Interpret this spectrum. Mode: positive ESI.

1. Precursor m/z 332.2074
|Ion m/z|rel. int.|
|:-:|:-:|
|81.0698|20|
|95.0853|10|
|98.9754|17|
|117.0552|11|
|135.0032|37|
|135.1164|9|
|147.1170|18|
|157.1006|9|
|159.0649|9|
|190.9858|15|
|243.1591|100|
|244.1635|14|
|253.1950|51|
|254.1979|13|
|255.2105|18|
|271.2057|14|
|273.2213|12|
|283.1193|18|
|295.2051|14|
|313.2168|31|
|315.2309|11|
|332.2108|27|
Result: Fragments with one fitting formula: 157.1006 C12H13+, 135.1164 C10H15+, 117.0552 C5H9O3+, 95.0853 C7H11+, 81.0698 C6H9+. Retention 237 s.

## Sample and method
Organism: Baboon
Mass spectrometer: Q Exactive
Study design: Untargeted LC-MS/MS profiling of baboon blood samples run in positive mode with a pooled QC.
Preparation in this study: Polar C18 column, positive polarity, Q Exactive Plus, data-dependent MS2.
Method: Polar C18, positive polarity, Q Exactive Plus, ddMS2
Material: blood
Project: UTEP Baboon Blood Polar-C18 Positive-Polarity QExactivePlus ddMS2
